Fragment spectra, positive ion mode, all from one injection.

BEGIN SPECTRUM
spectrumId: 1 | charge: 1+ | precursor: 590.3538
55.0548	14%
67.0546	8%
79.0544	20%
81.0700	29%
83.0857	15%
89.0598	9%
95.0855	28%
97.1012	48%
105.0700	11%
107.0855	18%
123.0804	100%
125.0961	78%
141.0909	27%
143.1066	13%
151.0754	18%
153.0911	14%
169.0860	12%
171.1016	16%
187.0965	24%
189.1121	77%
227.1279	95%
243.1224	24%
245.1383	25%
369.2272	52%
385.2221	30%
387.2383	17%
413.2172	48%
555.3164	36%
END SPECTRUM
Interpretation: Best ion formula, uncertain: C29H52NO11+. Estimated probability 0.67. Eluted at 4.7 min.
Peak assignments: 55.0548: C4H7+; 67.0546: C5H7+; 79.0544: C6H7+; 81.0700: C6H9+; 83.0857: C6H11+; 89.0598: C4H9O2+; 95.0855: C7H11+; 97.1012: C7H13+; 105.0700: C8H9+; 107.0855: C8H11+; 125.0961: C8H13O+; 141.0909: C8H13O2+; 143.1066: C8H15O2+; 151.0754: C9H11O2+; 153.0911: C9H13O2+; 169.0860: C9H13O3+; 171.1016: C9H15O3+; 187.0965: C9H15O4+; 189.1121: C9H17O4+; 227.1279: C12H19O4+; 243.1224: C12H19O5+; 245.1383: C12H21O5+; 369.2272: C20H33O6+; 385.2221: C20H33O7+; 387.2383: C20H35O7+; 413.2172: C21H33O8+; 555.3164: C29H47O10+ loss of H2O + NH3

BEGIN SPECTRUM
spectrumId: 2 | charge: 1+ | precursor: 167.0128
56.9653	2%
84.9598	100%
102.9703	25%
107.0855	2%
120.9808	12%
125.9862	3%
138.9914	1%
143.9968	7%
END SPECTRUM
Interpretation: Probably not a sample metabolite as such: calcium adduct ion, CaC5H7N2O2+. Estimated probability 0.89. Eluted at 4.7 min.

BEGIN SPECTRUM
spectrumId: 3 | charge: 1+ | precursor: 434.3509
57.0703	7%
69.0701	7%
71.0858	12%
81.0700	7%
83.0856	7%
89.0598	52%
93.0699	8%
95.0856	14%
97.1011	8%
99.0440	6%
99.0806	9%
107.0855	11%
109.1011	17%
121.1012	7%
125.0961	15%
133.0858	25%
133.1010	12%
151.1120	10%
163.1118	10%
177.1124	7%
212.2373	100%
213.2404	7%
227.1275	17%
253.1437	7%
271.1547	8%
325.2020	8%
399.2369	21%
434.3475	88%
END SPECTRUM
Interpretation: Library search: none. Formula: undetermined. Small ions: 151.1120 C10H15O+, 133.1010 C10H13+, 121.1012 C9H13+, 109.1011 C8H13+, 107.0855 C8H11+, 97.1011 C7H13+, 95.0856 C7H11+, 93.0699 C7H9+, 89.0598 C4H9O2+, 83.0856 C6H11+, 81.0700 C6H9+, 71.0858 C5H11+, 69.0701 C5H9+, 57.0703 C4H9+. Often a marker: 89.0598 (polyethylene glycol unit); isomers are possible. Eluted at 4.7 min.

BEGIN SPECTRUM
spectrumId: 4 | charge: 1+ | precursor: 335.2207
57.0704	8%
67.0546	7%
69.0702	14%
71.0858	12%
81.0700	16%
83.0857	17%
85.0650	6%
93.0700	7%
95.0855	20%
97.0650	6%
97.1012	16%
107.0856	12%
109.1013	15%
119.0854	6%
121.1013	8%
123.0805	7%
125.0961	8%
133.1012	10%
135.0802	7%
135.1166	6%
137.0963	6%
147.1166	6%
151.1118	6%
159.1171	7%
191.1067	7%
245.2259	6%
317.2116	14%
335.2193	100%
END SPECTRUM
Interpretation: C18H32NaO4+; most likely C18H32O4 as [M+Na]+. No structure assigned. Estimated probability 0.81. Eluted at 5.0 min.
Peak assignments: 57.0704: C4H9+; 67.0546: C5H7+; 69.0702: C5H9+; 71.0858: C5H11+; 81.0700: C6H9+; 83.0857: C6H11+; 85.0650: C5H9O+; 93.0700: C7H9+; 95.0855: C7H11+; 97.0650: C6H9O+; 97.1012: C7H13+; 107.0856: C8H11+; 109.1013: C8H13+; 119.0854: C9H11+; 121.1013: C9H13+; 125.0961: C8H13O+; 133.1012: C10H13+; 135.0802: C9H11O+; 135.1166: C10H15+; 137.0963: C9H13O+; 147.1166: C11H15+; 151.1118: C10H15O+; 159.1171: C12H15+; 335.2193: C18H32NaO4+ precursor

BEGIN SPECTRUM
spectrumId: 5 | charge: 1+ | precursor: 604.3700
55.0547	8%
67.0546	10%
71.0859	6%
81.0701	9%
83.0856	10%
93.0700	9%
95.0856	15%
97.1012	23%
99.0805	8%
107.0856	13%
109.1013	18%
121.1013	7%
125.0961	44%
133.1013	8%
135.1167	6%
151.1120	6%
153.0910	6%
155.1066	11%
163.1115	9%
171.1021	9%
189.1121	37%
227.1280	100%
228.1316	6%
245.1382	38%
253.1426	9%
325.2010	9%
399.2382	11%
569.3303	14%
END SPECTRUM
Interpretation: Best ion formula, uncertain: C30H54NO11+. Eluted at 5.2 min.
Peak assignments: 55.0547: C4H7+; 67.0546: C5H7+; 71.0859: C5H11+; 81.0701: C6H9+; 83.0856: C6H11+; 93.0700: C7H9+; 95.0856: C7H11+; 97.1012: C7H13+; 99.0805: C6H11O+; 107.0856: C8H11+; 109.1013: C8H13+; 121.1013: C9H13+; 125.0961: C8H13O+; 133.1013: C10H13+; 135.1167: C10H15+; 151.1120: C10H15O+; 153.0910: C9H13O2+; 155.1066: C9H15O2+; 163.1115: C11H15O+; 171.1021: C9H15O3+; 189.1121: C9H17O4+; 227.1280: C12H19O4+; 245.1382: C12H21O5+; 253.1426: C14H21O4+; 325.2010: C18H29O5+; 399.2382: C21H35O7+; 569.3303: C30H49O10+ loss of H2O + NH3

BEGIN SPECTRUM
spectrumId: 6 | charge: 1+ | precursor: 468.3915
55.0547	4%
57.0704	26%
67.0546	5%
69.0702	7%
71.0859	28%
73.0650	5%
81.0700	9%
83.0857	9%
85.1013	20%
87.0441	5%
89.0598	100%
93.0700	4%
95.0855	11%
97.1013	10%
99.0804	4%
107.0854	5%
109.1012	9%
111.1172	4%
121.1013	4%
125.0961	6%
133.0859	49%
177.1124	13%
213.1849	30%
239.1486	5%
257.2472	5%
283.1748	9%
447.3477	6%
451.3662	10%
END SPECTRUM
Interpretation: Tentatively Hexaethylene glycol monododecyl ether, CCCCCCCCCCCCOCCOCCOCCOCCOCCOCCO or a related isomer (C24H50O7, [M+NH4]+). Likely class: Organooxygen compounds. Estimated probability 0.54. Eluted at 5.2 min.
Chance of each structure for C24H50O7 [M+NH4]+: Hexaethylene glycol monododecyl ether, CCCCCCCCCCCCOCCOCCOCCOCCOCCOCCO, p=54%; not listed, p=46%
Peak assignments: 57.0704: C4H9+; 67.0546: C5H7+; 69.0702: C5H9+; 71.0859: C5H11+; 73.0650: C4H9O+; 81.0700: C6H9+; 83.0857: C6H11+; 85.1013: C6H13+; 87.0441: C4H7O2+; 93.0700: C7H9+; 95.0855: C7H11+; 97.1013: C7H13+; 107.0854: C8H11+; 109.1012: C8H13+; 111.1172: C8H15+; 121.1013: C9H13+; 125.0961: C8H13O+; 213.1849: C13H25O2+; 239.1486: C10H23O6+; 257.2472: C16H33O2+; 283.1748: C12H27O7+

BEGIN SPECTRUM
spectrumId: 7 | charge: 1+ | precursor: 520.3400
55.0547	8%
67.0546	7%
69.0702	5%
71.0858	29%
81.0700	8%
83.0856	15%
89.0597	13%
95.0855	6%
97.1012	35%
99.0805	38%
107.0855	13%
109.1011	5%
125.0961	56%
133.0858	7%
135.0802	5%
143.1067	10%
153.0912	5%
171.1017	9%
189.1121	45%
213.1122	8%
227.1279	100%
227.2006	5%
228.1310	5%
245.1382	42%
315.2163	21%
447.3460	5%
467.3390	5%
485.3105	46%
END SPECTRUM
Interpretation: Best ion formula, uncertain: C26H51NO7P+. A better scan would help confirm this. Estimated probability 0.72. Eluted at 5.2 min.
Peak assignments: 55.0547: C4H7+; 67.0546: C5H7+; 69.0702: C5H9+; 71.0858: C5H11+; 81.0700: C6H9+; 83.0856: C6H11+; 95.0855: C7H11+; 97.1012: C7H13+; 99.0805: C6H11O+; 107.0855: C8H11+; 109.1011: C8H13+; 125.0961: C8H13O+; 135.0802: C9H11O+; 143.1067: C8H15O2+; 153.0912: C9H13O2+; 171.1017: C9H15O3+; 189.1121: C9H17O4+; 213.1122: C11H17O4+; 227.1279: C12H19O4+; 227.2006: C14H27O2+

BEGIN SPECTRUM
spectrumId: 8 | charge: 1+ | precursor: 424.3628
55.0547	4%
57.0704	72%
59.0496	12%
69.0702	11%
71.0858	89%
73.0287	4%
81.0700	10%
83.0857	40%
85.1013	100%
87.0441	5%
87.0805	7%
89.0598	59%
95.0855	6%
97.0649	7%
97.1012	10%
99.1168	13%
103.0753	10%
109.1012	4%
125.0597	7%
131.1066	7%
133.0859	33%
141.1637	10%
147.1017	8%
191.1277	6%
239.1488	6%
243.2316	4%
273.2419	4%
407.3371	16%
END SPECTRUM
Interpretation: Tentatively Laureth-5, CCCCCCCCCCCCOCCOCCOCCOCCOCCO or a related isomer (C22H46O6, [M+NH4]+). Likely class: Organooxygen compounds. A better scan would help confirm this. Estimated probability 0.68. Eluted at 5.4 min.
Chance of each structure for C22H46O6 [M+NH4]+: Laureth-5, CCCCCCCCCCCCOCCOCCOCCOCCOCCO, p=40%; CCCCCCCCCCC(C)OCCOCCOCCOCCOCCO, p=13%; CCCCCCCCCC(CC)OCCOCCOCCOCCOCCO, p=7%; CCCCCCCC(CCCC)OCCOCCOCCOCCOCCO, p=3%; not listed, p=37%
Peak assignments: 55.0547: C4H7+; 57.0704: C4H9+; 59.0496: C3H7O+; 69.0702: C5H9+; 71.0858: C5H11+; 81.0700: C6H9+; 83.0857: C6H11+; 85.1013: C6H13+; 87.0441: C4H7O2+; 87.0805: C5H11O+; 95.0855: C7H11+; 97.0649: C6H9O+; 97.1012: C7H13+; 99.1168: C7H15+; 103.0753: C5H11O2+; 109.1012: C8H13+; 125.0597: C7H9O2+; 131.1066: C7H15O2+; 141.1637: C10H21+; 147.1017: C7H15O3+; 191.1277: C9H19O4+; 239.1488: C10H23O6+; 407.3371: C22H47O6+ loss of NH3

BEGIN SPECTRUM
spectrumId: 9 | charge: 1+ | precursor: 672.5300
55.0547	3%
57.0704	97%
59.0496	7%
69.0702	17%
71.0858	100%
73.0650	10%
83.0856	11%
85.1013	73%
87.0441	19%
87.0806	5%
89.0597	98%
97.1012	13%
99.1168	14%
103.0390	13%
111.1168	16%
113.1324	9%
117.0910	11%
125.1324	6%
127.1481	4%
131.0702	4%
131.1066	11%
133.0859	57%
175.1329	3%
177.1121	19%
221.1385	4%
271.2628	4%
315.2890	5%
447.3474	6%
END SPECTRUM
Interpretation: Tentatively CCCCCCCCCCCCCCOCCOCCOCCOCCOCCOCCOCCOCCOCCOCCO or a related isomer (C34H70O11, [M+NH4]+). Estimated probability 0.57. Eluted at 5.5 min.
Chance of each structure for C34H70O11 [M+NH4]+: CCCCCCCCCCCCCCOCCOCCOCCOCCOCCOCCOCCOCCOCCOCCO, p=57%; not listed, p=43%
Peak assignments: 57.0704: C4H9+; 59.0496: C3H7O+; 69.0702: C5H9+; 71.0858: C5H11+; 73.0650: C4H9O+; 83.0856: C6H11+; 85.1013: C6H13+; 87.0441: C4H7O2+; 87.0806: C5H11O+; 89.0597: C4H9O2+; 97.1012: C7H13+; 99.1168: C7H15+; 103.0390: C4H7O3+; 111.1168: C8H15+; 113.1324: C8H17+; 117.0910: C6H13O2+; 125.1324: C9H17+; 131.0702: C6H11O3+; 131.1066: C7H15O2+; 133.0859: C6H13O3+; 177.1121: C8H17O4+; 221.1385: C10H21O5+; 315.2890: C19H39O3+

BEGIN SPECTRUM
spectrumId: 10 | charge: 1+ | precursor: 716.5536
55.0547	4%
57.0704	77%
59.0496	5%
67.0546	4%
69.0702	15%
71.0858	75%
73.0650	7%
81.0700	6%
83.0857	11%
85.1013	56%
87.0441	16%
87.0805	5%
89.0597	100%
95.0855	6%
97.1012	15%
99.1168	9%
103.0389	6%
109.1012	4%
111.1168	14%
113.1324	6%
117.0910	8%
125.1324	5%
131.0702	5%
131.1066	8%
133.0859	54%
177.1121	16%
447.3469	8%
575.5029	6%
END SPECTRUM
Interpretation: Tentatively CCCCCCCCCCCCCCOCCOCCOCCOCCOCCOCCOCCOCCOCCOCCOCCO or a related isomer (C36H74O12, [M+NH4]+). Estimated probability 0.54. Eluted at 5.5 min.
Chance of each structure for C36H74O12 [M+NH4]+: CCCCCCCCCCCCCCOCCOCCOCCOCCOCCOCCOCCOCCOCCOCCOCCO, p=54%; not listed, p=46%
Peak assignments: 55.0547: C4H7+; 57.0704: C4H9+; 59.0496: C3H7O+; 67.0546: C5H7+; 69.0702: C5H9+; 71.0858: C5H11+; 73.0650: C4H9O+; 81.0700: C6H9+; 83.0857: C6H11+; 85.1013: C6H13+; 87.0441: C4H7O2+; 87.0805: C5H11O+; 89.0597: C4H9O2+; 95.0855: C7H11+; 97.1012: C7H13+; 99.1168: C7H15+; 103.0389: C4H7O3+; 109.1012: C8H13+; 111.1168: C8H15+; 113.1324: C8H17+; 117.0910: C6H13O2+; 125.1324: C9H17+; 131.0702: C6H11O3+; 131.1066: C7H15O2+; 133.0859: C6H13O3+; 177.1121: C8H17O4+

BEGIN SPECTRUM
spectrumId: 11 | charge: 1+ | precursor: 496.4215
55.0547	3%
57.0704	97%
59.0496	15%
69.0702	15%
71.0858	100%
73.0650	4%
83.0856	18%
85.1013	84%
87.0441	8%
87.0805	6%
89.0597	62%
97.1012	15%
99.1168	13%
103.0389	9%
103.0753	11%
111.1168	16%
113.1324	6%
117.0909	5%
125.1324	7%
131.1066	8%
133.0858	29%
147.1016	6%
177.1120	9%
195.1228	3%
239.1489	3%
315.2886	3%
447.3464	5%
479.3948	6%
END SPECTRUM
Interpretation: C26H58NO7+; most likely C26H54O7 as [M+NH4]+. No structure assigned. Likely class: Organooxygen compounds. Estimated probability 0.78. Eluted at 5.6 min.
Chance of each structure for C26H54O7 [M+NH4]+: 3,6,9,12,15,18-Hexaoxadotriacontan-1-ol, CCCCCCCCCCCCCCOCCOCCOCCOCCOCCOCCO, p=6%; CCCCCCCCCCCCCOCCOCCOCCOCCOCCOCCOC, p=4%; not listed, p=90%
Peak assignments: 57.0704: C4H9+; 59.0496: C3H7O+; 69.0702: C5H9+; 71.0858: C5H11+; 73.0650: C4H9O+; 83.0856: C6H11+; 85.1013: C6H13+; 87.0441: C4H7O2+; 87.0805: C5H11O+; 97.1012: C7H13+; 99.1168: C7H15+; 103.0389: C4H7O3+; 103.0753: C5H11O2+; 111.1168: C8H15+; 113.1324: C8H17+; 117.0909: C6H13O2+; 125.1324: C9H17+; 131.1066: C7H15O2+; 147.1016: C7H15O3+; 479.3948: C26H55O7+ loss of NH3

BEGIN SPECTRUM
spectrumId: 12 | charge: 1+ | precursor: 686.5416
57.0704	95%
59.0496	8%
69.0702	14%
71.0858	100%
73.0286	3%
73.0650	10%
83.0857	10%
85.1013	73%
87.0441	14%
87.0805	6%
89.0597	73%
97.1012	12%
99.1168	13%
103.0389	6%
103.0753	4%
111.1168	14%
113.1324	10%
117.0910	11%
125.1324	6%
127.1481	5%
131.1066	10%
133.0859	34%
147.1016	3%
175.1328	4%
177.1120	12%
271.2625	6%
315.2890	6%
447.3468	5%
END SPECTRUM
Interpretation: Tentatively CCCCCCCCCCCCCCCOCCOCCOCCOCCOCCOCCOCCOCCOCCOCCO or a related isomer (C35H72O11, [M+NH4]+). Likely class: Organooxygen compounds. Estimated probability 0.52. Eluted at 5.6 min.
Chance of each structure for C35H72O11 [M+NH4]+: CCCCCCCCCCCCCCCOCCOCCOCCOCCOCCOCCOCCOCCOCCOCCO, p=40%; not listed, p=60%
Peak assignments: 57.0704: C4H9+; 59.0496: C3H7O+; 69.0702: C5H9+; 71.0858: C5H11+; 73.0650: C4H9O+; 83.0857: C6H11+; 85.1013: C6H13+; 87.0441: C4H7O2+; 87.0805: C5H11O+; 89.0597: C4H9O2+; 97.1012: C7H13+; 99.1168: C7H15+; 103.0389: C4H7O3+; 103.0753: C5H11O2+; 111.1168: C8H15+; 113.1324: C8H17+; 117.0910: C6H13O2+; 125.1324: C9H17+; 127.1481: C9H19+; 131.1066: C7H15O2+; 133.0859: C6H13O3+; 177.1120: C8H17O4+; 271.2625: C17H35O2+; 315.2890: C19H39O3+

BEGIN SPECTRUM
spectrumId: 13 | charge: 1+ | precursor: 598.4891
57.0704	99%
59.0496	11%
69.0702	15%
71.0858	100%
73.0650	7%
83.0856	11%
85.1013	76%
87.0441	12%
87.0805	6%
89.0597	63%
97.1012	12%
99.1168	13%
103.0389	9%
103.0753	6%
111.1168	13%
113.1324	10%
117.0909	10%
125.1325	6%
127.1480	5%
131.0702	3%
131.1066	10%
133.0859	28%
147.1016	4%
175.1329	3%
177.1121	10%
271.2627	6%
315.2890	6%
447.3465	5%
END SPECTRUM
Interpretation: Tentatively CCCCCCCCCCCCCCCOCCOCCOCCOCCOCCOCCOCCOCCO or a related isomer (C31H64O9, [M+NH4]+). Estimated probability 0.62. Eluted at 5.6 min.
Chance of each structure for C31H64O9 [M+NH4]+: CCCCCCCCCCCCCCCOCCOCCOCCOCCOCCOCCOCCOCCO, p=62%; not listed, p=38%
Peak assignments: 57.0704: C4H9+; 59.0496: C3H7O+; 69.0702: C5H9+; 71.0858: C5H11+; 73.0650: C4H9O+; 83.0856: C6H11+; 85.1013: C6H13+; 87.0441: C4H7O2+; 87.0805: C5H11O+; 97.1012: C7H13+; 99.1168: C7H15+; 103.0389: C4H7O3+; 103.0753: C5H11O2+; 111.1168: C8H15+; 113.1324: C8H17+; 117.0909: C6H13O2+; 125.1325: C9H17+; 127.1480: C9H19+; 131.1066: C7H15O2+; 147.1016: C7H15O3+; 271.2627: C17H35O2+; 315.2890: C19H39O3+

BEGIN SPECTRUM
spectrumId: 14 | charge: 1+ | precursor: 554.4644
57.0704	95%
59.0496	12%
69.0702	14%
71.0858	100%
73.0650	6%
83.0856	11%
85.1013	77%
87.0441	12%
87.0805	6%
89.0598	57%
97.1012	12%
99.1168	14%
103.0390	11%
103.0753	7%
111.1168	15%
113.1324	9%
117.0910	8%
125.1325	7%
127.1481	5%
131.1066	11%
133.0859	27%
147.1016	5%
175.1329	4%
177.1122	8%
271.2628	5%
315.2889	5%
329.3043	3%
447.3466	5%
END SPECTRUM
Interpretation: Tentatively CCCCCCCCCCCCCCCOCCOCCOCCOCCOCCOCCOCCO or a related isomer (C29H60O8, [M+NH4]+). Likely class: Organooxygen compounds. Estimated probability 0.61. Eluted at 5.6 min.
Chance of each structure for C29H60O8 [M+NH4]+: CCCCCCCCCCCCCCCOCCOCCOCCOCCOCCOCCOCCO, p=61%; not listed, p=39%
Peak assignments: 57.0704: C4H9+; 59.0496: C3H7O+; 69.0702: C5H9+; 71.0858: C5H11+; 73.0650: C4H9O+; 83.0856: C6H11+; 85.1013: C6H13+; 87.0441: C4H7O2+; 87.0805: C5H11O+; 97.1012: C7H13+; 99.1168: C7H15+; 103.0390: C4H7O3+; 103.0753: C5H11O2+; 111.1168: C8H15+; 113.1324: C8H17+; 117.0910: C6H13O2+; 125.1325: C9H17+; 127.1481: C9H19+; 131.1066: C7H15O2+; 147.1016: C7H15O3+; 271.2628: C17H35O2+

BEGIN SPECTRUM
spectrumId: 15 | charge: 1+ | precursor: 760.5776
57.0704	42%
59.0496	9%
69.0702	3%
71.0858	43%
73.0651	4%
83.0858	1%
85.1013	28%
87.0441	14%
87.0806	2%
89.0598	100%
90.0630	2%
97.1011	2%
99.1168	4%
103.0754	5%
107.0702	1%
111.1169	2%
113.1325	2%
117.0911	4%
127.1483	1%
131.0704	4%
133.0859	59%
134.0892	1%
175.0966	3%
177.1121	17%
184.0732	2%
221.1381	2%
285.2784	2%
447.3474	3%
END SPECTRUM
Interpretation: Tentatively CCCCCCCCCCCCCCOCCOCCOCCOCCOCCOCCOCCOCCOCCOCCOCCOCCO or a related isomer (C38H78O13, [M+NH4]+). Estimated probability 0.53. Eluted at 5.7 min.
Chance of each structure for C38H78O13 [M+NH4]+: CCCCCCCCCCCCCCOCCOCCOCCOCCOCCOCCOCCOCCOCCOCCOCCOCCO, p=53%; not listed, p=47%
Peak assignments: 57.0704: C4H9+; 59.0496: C3H7O+; 71.0858: C5H11+; 85.1013: C6H13+; 87.0441: C4H7O2+; 89.0598: C4H9O2+; 103.0754: C5H11O2+; 117.0911: C6H13O2+; 131.0704: C6H11O3+; 133.0859: C6H13O3+; 177.1121: C8H17O4+

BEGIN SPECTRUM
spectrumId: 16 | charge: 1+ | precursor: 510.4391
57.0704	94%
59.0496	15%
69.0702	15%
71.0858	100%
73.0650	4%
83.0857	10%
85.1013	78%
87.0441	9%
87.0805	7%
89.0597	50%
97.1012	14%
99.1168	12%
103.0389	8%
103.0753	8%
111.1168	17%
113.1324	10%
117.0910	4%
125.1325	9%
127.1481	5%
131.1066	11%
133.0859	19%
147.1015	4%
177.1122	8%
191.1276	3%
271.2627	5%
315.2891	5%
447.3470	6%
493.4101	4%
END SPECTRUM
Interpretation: Tentatively CCCCCCCCCCCCCCCOCCOCCOCCOCCOCCOCCO or a related isomer (C27H56O7, [M+NH4]+). Likely class: Organooxygen compounds. Estimated probability 0.52. Eluted at 5.7 min.
Chance of each structure for C27H56O7 [M+NH4]+: CCCCCCCCCCCCCCCOCCOCCOCCOCCOCCOCCO, p=36%; CCCCCCCCCCCCOCCOCCOCCOCCOCCOCCOC(C)C, p=5%; not listed, p=59%
Peak assignments: 57.0704: C4H9+; 59.0496: C3H7O+; 69.0702: C5H9+; 71.0858: C5H11+; 73.0650: C4H9O+; 83.0857: C6H11+; 85.1013: C6H13+; 87.0441: C4H7O2+; 87.0805: C5H11O+; 97.1012: C7H13+; 99.1168: C7H15+; 103.0389: C4H7O3+; 103.0753: C5H11O2+; 111.1168: C8H15+; 113.1324: C8H17+; 117.0910: C6H13O2+; 125.1325: C9H17+; 127.1481: C9H19+; 131.1066: C7H15O2+; 147.1015: C7H15O3+; 271.2627: C17H35O2+; 493.4101: C27H57O7+ loss of NH3

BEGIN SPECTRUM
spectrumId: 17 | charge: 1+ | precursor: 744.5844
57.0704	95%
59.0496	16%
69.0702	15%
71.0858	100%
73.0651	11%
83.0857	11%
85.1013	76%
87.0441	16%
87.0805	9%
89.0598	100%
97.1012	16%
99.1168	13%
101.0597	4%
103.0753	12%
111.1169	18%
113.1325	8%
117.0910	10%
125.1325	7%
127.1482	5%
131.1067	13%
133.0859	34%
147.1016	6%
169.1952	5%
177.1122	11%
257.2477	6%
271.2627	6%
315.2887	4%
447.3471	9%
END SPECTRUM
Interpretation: C38H82NO12+; most likely C38H78O12 as [M+NH4]+. No structure assigned. Estimated probability 0.87. Eluted at 5.7 min.
Chance of each structure for C38H78O12 [M+NH4]+: CCCCCCCCCCCCOCC(C)OCC(C)OCC(C)OCC(C)OCCOCCOCCOCCOCCOCCOCCO (in silico), p=15%; not listed, p=85%
Peak assignments: 57.0704: C4H9+; 59.0496: C3H7O+; 69.0702: C5H9+; 71.0858: C5H11+; 73.0651: C4H9O+; 83.0857: C6H11+; 85.1013: C6H13+; 87.0441: C4H7O2+; 87.0805: C5H11O+; 89.0598: C4H9O2+; 97.1012: C7H13+; 99.1168: C7H15+; 101.0597: C5H9O2+; 103.0753: C5H11O2+; 111.1169: C8H15+; 113.1325: C8H17+; 117.0910: C6H13O2+; 125.1325: C9H17+; 127.1482: C9H19+; 131.1067: C7H15O2+; 133.0859: C6H13O3+; 147.1016: C7H15O3+; 169.1952: C12H25+; 177.1122: C8H17O4+; 257.2477: C16H33O2+; 271.2627: C17H35O2+; 315.2887: C19H39O3+

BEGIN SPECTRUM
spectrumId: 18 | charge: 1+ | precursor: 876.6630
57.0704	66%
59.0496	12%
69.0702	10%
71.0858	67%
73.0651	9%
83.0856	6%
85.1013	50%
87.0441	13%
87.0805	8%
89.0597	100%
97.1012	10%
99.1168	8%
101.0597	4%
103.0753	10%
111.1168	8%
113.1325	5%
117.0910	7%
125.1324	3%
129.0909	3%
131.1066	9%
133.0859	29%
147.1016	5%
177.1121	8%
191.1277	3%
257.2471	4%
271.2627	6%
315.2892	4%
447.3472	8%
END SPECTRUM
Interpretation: Tentatively CCCCCCCCCCCCCCCCOCCOCCOCCOCCOCCOCCOCCOCCOCCOCCOCCOCCOCCOCCO or a related isomer (C44H90O15, [M+NH4]+). Estimated probability 0.57. Eluted at 5.7 min.
Chance of each structure for C44H90O15 [M+NH4]+: CCCCCCCCCCCCCCCCOCCOCCOCCOCCOCCOCCOCCOCCOCCOCCOCCOCCOCCOCCO, p=57%; not listed, p=43%
Peak assignments: 57.0704: C4H9+; 59.0496: C3H7O+; 69.0702: C5H9+; 71.0858: C5H11+; 73.0651: C4H9O+; 83.0856: C6H11+; 85.1013: C6H13+; 87.0441: C4H7O2+; 87.0805: C5H11O+; 89.0597: C4H9O2+; 97.1012: C7H13+; 99.1168: C7H15+; 101.0597: C5H9O2+; 103.0753: C5H11O2+; 111.1168: C8H15+; 113.1325: C8H17+; 117.0910: C6H13O2+; 131.1066: C7H15O2+; 133.0859: C6H13O3+; 147.1016: C7H15O3+; 177.1121: C8H17O4+; 257.2471: C16H33O2+; 271.2627: C17H35O2+; 315.2892: C19H39O3+; 447.3472: C28H47O4+

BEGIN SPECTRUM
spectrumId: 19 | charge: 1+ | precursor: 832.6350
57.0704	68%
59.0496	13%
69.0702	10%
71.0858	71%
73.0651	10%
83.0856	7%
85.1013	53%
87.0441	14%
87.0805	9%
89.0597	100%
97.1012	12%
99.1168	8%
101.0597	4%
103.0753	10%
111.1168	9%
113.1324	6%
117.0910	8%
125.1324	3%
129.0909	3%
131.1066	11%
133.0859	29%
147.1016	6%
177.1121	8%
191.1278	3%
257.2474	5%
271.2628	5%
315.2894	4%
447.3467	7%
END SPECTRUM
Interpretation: Tentatively CCCCCCCCCCCCCCCCOCCOCCOCCOCCOCCOCCOCCOCCOCCOCCOCCOCCOCCO or a related isomer (C42H86O14, [M+NH4]+). Estimated probability 0.51. Eluted at 5.7 min.
Peak assignments: 57.0704: C4H9+; 59.0496: C3H7O+; 69.0702: C5H9+; 71.0858: C5H11+; 73.0651: C4H9O+; 83.0856: C6H11+; 85.1013: C6H13+; 87.0441: C4H7O2+; 87.0805: C5H11O+; 89.0597: C4H9O2+; 97.1012: C7H13+; 99.1168: C7H15+; 101.0597: C5H9O2+; 103.0753: C5H11O2+; 111.1168: C8H15+; 113.1324: C8H17+; 117.0910: C6H13O2+; 131.1066: C7H15O2+; 133.0859: C6H13O3+; 147.1016: C7H15O3+; 177.1121: C8H17O4+; 257.2474: C16H33O2+; 271.2628: C17H35O2+; 447.3467: C28H47O4+

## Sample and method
Organism or sample type: Homo sapiens
MS platform: Q Exactive
This injection: material: anal region; clinical group: healthy; extract: ethanol-water (9:1); method: C18 positive ESI, Q Exactive
Title: Amerindians UrbanizationGradient
Tags: feces, urine, skin, urban
Repository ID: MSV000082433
